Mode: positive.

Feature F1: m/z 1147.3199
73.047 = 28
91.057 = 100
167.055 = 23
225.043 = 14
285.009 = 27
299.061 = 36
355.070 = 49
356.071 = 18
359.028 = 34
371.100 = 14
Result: Likely siloxane background ion. Eluted at 6.0 min.

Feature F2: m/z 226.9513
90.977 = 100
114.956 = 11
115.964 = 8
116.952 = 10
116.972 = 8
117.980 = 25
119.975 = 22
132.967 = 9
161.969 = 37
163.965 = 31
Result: Likely inorganic or metal-containing ion. Eluted at 6.0 min.

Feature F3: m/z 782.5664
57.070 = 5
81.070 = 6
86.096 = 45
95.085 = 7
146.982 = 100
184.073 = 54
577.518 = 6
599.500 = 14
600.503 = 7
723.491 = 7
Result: C42H82NNaO8P+; most likely C42H82NO8P as [M+Na]+. No structure assigned. Likely class: Glycerophospholipids. Eluted at 6.0 min.
Peak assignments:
- 723.491 = C39H73NaO8P+ loss of C3H9N
- 146.982 = C2H5NaO4P+
- 95.085 = C7H11+
- 86.096 = C5H12N+
- 81.070 = C6H9+
- 57.070 = C4H9+

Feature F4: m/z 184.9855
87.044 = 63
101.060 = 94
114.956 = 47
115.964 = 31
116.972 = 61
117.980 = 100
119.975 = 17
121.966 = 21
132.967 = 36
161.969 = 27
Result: Likely inorganic or metal-containing ion. Eluted at 5.8 min.

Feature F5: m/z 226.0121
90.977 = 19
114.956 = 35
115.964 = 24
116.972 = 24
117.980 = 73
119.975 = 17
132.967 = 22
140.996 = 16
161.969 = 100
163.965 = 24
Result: Likely inorganic or metal-containing ion. Eluted at 5.8 min.

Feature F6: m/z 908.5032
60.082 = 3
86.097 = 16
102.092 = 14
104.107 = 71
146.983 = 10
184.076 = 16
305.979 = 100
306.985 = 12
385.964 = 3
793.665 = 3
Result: Unknown. Eluted at 5.8 min.

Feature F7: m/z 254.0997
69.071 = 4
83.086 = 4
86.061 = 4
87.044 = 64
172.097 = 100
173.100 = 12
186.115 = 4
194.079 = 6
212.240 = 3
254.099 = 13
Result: Tentatively 2-[acetyl(2-acetyloxyethyl)amino]ethyl acetate, CC(=O)OCCN(CCOC(C)=O)C(C)=O (C10H17NO5, [M+Na]+). Likely class: Carboxylic acids and derivatives. Eluted at 5.8 min.
Peak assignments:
- 254.099 = precursor
- 194.079 = C8H13NNaO3+ loss of C2H4O2
- 172.097 = C8H14NO3+ loss of C2H3NaO2
- 87.044 = C4H7O2+ loss of C6H10NNaO3
- 86.061 = C4H8NO+ loss of C6H9NaO4
- 83.086 = C6H11+ loss of C4H6NNaO5
Structure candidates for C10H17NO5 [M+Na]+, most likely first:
- 65% 2-[acetyl(2-acetyloxyethyl)amino]ethyl acetate, CC(=O)OCCN(CCOC(C)=O)C(C)=O
- 35% other

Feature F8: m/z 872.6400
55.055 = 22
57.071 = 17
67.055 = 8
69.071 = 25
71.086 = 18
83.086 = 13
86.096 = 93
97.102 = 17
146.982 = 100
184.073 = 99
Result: Not annotated. Eluted at 5.9 min.

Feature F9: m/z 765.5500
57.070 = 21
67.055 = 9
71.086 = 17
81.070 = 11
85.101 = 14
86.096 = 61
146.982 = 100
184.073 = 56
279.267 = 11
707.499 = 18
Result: Tentative composition C43H78N2O7P+. This ion alone may not settle the call. Eluted at 5.8 min.
Peak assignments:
- 707.499 = C41H72O7P+ loss of C2H6N2
- 279.267 = C19H35O+
- 184.073 = C5H15NO4P+
- 86.096 = C5H12N+
- 85.101 = C6H13+
- 81.070 = C6H9+
- 71.086 = C5H11+
- 67.055 = C5H7+
- 57.070 = C4H9+

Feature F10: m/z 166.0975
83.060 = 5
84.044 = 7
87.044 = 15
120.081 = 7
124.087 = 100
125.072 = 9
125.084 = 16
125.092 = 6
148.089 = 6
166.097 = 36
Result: C8H12N3O+; most likely C8H11N3O as [M+H]+. No structure assigned. Eluted at 5.9 min.
Peak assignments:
- 166.097 = precursor
- 124.087 = C6H10N3+ loss of C2H2O
- 84.044 = C4H6NO+ loss of C4H6N2
- 83.060 = C4H7N2+ loss of C4H5NO
Structure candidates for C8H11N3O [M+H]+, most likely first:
- 9% N-(2,5-dimethylpyrimidin-4-yl)acetamide, CC(=O)Nc1nc(C)ncc1C (in silico)
- 4% CC(=O)Nc1cnc(C)nc1C (in silico)
- 4% CC(=O)Nc1nc(C)cnc1C (in silico)
- 83% other

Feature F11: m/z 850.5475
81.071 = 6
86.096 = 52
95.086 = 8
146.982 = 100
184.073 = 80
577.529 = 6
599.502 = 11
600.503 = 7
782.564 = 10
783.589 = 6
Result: No annotation. Eluted at 6.0 min.

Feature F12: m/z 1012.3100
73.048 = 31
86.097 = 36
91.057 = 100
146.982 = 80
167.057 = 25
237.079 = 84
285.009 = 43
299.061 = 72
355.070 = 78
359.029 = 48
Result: Likely siloxane background ion. Eluted at 5.9 min.

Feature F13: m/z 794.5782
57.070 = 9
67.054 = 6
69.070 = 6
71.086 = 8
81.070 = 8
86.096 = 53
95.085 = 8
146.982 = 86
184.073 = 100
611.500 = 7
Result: Not annotated. Eluted at 5.8 min.

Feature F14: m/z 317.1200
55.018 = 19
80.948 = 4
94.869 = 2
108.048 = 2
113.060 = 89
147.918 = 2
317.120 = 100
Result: C12H22NaO8+; most likely C12H22O8 as [M+Na]+. No structure assigned. This ion alone may not settle the call. Eluted at 6.0 min.
Peak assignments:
- 317.120 = precursor
- 113.060 = C6H9O2+
- 55.018 = C3H3O+

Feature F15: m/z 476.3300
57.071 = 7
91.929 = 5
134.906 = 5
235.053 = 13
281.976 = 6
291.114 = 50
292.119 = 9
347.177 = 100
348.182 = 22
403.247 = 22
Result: Tentatively bis(2,4-ditert-butylphenyl) hydrogen phosphite, CC(C)(C)c1ccc(OP(O)Oc2ccc(C(C)(C)C)cc2C(C)(C)C)c(C(C)(C)C)c1 (C28H43O3P, [M+NH4]+). Likely class: Benzene and substituted derivatives. Eluted at 5.9 min.
Peak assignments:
- 347.177 = C20H28O3P+ loss of C8H19N
- 291.114 = C16H20O3P+ loss of C12H27N
- 57.071 = C4H9+
Structure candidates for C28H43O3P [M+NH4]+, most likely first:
- 55% bis(2,4-ditert-butylphenyl) hydrogen phosphite, CC(C)(C)c1ccc(OP(O)Oc2ccc(C(C)(C)C)cc2C(C)(C)C)c(C(C)(C)C)c1
- 45% other

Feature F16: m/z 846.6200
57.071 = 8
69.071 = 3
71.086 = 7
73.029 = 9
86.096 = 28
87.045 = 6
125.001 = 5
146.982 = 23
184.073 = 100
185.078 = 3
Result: Probably PS 40:1, C46H88NO10P, as [M+H]+. A better scan would help confirm this. Eluted at 5.7 min.
Peak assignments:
- 184.073 = C5H15NO4P+
- 87.045 = C4H7O2+
- 86.096 = C5H12N+
- 73.029 = C3H5O2+
- 71.086 = C5H11+
- 57.071 = C4H9+

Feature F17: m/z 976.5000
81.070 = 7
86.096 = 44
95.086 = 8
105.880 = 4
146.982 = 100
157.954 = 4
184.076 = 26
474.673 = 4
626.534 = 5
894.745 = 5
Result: No confident match or formula. Eluted at 5.8 min.

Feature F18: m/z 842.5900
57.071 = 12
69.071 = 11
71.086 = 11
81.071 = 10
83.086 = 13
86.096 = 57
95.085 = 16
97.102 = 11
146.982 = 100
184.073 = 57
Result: Tentative composition C46H85NO10P+. Eluted at 5.9 min.
Peak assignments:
- 184.073 = C5H15NO4P+
- 97.102 = C7H13+
- 95.085 = C7H11+
- 86.096 = C5H12N+
- 83.086 = C6H11+
- 81.071 = C6H9+
- 71.086 = C5H11+
- 69.071 = C5H9+
- 57.071 = C4H9+

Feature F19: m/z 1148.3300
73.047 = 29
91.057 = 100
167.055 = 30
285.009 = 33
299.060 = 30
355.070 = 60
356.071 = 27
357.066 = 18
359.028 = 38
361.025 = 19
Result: Likely siloxane background ion. Eluted at 5.8 min.

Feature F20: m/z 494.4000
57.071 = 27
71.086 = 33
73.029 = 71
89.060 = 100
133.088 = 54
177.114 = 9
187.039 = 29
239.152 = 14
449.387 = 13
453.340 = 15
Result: No annotation. Eluted at 5.8 min.

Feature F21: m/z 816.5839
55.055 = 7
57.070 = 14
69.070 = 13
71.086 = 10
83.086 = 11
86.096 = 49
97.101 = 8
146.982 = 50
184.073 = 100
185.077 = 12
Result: Tentative composition C48H83NO7P+. This ion alone may not settle the call. Eluted at 5.7 min.
Peak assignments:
- 184.073 = C5H15NO4P+
- 97.101 = C7H13+
- 86.096 = C5H12N+
- 83.086 = C6H11+
- 71.086 = C5H11+
- 69.070 = C5H9+
- 57.070 = C4H9+
- 55.055 = C4H7+

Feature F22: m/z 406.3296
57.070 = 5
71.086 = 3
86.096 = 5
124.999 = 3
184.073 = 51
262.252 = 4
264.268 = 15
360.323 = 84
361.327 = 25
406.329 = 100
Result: Neutral losses: CH2O2 to 360.323. Eluted at 5.7 min.

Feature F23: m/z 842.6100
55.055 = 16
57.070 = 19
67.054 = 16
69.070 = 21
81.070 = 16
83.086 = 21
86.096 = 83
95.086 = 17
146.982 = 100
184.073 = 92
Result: Unknown. Eluted at 5.7 min.

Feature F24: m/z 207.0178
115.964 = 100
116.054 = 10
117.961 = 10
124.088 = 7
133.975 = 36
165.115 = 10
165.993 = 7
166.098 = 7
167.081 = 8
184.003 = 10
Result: Likely inorganic or metal-containing ion. A better scan would help confirm this. Eluted at 6.0 min.

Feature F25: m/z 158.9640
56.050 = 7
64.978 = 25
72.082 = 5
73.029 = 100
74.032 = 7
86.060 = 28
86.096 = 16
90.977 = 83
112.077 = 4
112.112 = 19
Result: Unknown. Eluted at 6.0 min.

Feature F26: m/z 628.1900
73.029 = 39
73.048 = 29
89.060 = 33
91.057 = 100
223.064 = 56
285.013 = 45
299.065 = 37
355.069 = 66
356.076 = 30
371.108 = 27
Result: Likely siloxane background ion. Eluted at 5.8 min.

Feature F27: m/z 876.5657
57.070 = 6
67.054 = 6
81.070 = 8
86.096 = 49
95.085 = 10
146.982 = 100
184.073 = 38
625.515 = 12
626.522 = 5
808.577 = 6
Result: Unassigned. Eluted at 6.1 min.

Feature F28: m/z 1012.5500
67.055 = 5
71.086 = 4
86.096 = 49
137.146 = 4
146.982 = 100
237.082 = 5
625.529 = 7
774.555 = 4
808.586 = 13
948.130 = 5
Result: Likely siloxane background ion. A better scan would help confirm this. Eluted at 6.1 min.

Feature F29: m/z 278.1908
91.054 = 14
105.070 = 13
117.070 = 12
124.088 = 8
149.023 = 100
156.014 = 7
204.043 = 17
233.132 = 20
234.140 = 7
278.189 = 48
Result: Composition C20H24N+; not identified further. Much of the strong signal is not assigned to this ion. Eluted at 5.8 min.

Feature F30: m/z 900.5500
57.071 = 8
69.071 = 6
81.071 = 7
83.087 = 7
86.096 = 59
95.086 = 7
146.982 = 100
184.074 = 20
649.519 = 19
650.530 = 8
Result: Unassigned. Eluted at 6.0 min.

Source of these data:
Instrument: Q Exactive
This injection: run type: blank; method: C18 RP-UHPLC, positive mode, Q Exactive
Project: ONR HumanStudy
